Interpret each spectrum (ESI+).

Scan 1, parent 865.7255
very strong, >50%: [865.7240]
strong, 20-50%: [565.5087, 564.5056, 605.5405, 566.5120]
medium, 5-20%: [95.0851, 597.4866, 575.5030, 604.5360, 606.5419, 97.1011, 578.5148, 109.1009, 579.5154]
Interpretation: Small ions: 109.1009 C8H13+, 97.1011 C7H13+, 95.0851 C7H11+. No formula scored well. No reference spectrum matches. The spectrum may be mixed. RT 21.0 min. CE 30.

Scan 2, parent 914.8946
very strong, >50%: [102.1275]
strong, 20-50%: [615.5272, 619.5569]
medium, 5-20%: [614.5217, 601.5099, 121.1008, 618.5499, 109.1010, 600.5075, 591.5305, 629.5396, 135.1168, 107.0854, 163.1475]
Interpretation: Small ions: 163.1475 C12H19+, 135.1168 C10H15+, 121.1008 C9H13+, 109.1010 C8H13+, 107.0854 C8H11+, 102.1275 C6H16N+. No formula scored well. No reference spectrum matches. The spectrum may be mixed. RT 21.0 min. CE 30.

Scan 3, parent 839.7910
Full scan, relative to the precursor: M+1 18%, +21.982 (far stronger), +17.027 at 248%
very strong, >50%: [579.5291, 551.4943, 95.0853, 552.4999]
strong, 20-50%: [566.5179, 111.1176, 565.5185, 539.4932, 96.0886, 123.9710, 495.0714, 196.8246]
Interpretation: Composition C52H104NO6+; not identified further. The selected precursor is its M+1 isotope peak. RT 20.9 min. CE 30.

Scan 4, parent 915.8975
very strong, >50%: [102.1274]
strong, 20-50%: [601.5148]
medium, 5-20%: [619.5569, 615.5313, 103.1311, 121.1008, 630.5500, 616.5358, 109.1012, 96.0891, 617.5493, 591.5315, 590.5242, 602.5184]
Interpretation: Small ions: 121.1008 C9H13+, 109.1012 C8H13+, 102.1274 C6H16N+. No formula scored well. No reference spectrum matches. The spectrum may be mixed. RT 21.0 min. CE 30.

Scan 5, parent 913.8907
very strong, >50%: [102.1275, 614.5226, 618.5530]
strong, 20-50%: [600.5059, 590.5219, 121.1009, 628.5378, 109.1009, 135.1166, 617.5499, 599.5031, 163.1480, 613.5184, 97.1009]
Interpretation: Small ions: 163.1480 C12H19+, 135.1166 C10H15+, 121.1009 C9H13+, 109.1009 C8H13+, 102.1275 C6H16N+, 97.1009 C7H13+. No formula scored well. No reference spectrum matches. The spectrum may be mixed. RT 21.0 min. CE 30.

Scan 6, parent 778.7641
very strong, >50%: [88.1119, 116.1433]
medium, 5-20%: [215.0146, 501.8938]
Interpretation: Tentative composition C50H100NO4+. Estimated probability 0.72. RT 21.0 min. CE 30.

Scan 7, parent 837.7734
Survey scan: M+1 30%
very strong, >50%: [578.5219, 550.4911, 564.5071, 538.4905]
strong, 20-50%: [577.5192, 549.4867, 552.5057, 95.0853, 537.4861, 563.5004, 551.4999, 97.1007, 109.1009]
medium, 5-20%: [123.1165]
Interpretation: Composition C52H102NO6+; not identified further. The selected precursor is its M+1 isotope peak. RT 21.0 min. CE 30.

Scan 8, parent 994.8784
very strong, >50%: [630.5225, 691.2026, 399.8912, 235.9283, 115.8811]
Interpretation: Tentative composition C64H116NO6+. Much of the strong signal is not assigned to this ion. RT 21.0 min. CE 30.

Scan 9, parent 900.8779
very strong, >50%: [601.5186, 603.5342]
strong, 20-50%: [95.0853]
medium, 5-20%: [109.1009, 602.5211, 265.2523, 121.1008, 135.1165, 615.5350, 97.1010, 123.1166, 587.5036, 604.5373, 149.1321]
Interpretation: Small ions: 149.1321 C11H17+, 135.1165 C10H15+, 123.1166 C9H15+, 121.1008 C9H13+, 109.1009 C8H13+, 97.1010 C7H13+, 95.0853 C7H11+. No formula scored well. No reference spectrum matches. The spectrum may be mixed. RT 21.0 min. CE 30.

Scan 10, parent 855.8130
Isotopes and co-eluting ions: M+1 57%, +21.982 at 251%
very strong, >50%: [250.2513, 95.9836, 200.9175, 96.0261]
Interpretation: Tentative composition C52H107N2O6+. Another ion of the same compound would help confirm this. RT 21.0 min. CE 30.

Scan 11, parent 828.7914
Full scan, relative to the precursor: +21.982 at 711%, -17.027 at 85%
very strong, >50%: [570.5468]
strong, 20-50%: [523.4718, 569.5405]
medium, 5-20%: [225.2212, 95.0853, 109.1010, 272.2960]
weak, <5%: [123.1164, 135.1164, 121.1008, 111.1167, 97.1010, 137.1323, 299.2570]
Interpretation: Small ions: 109.1010 C8H13+, 95.0853 C7H11+. No formula scored well. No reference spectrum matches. RT 21.0 min. CE 30.

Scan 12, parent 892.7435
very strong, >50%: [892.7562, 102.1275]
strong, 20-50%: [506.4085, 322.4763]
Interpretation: Tentative composition C56H100NaO6+. The selected precursor is its M+1 isotope peak. The spectrum may be mixed. RT 21.0 min. CE 30.

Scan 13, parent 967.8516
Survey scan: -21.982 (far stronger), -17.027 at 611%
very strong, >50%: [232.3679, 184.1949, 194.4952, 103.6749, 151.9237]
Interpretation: Tentative composition C62H112NO6+. The selected precursor is its M+1 isotope peak. RT 20.9 min. CE 30.

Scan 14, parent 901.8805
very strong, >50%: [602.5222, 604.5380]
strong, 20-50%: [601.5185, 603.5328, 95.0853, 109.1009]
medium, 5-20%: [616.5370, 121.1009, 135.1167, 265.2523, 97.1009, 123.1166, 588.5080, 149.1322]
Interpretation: Small ions: 149.1322 C11H17+, 135.1167 C10H15+, 123.1166 C9H15+, 121.1009 C9H13+, 109.1009 C8H13+, 97.1009 C7H13+, 95.0853 C7H11+. No formula scored well. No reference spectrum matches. The spectrum may be mixed. RT 21.0 min. CE 30.

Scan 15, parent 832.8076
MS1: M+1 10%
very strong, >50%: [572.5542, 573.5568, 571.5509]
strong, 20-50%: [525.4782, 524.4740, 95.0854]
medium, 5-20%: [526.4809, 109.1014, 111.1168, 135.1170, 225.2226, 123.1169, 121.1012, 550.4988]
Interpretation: Small ions: 135.1170 C10H15+, 123.1169 C9H15+, 121.1012 C9H13+, 111.1168 C8H15+, 109.1014 C8H13+, 95.0854 C7H11+. No formula scored well. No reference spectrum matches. RT 21.0 min. CE 30.

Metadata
Mass spectrometer: Thermo Orbitrap ID-X Tribrid
Sample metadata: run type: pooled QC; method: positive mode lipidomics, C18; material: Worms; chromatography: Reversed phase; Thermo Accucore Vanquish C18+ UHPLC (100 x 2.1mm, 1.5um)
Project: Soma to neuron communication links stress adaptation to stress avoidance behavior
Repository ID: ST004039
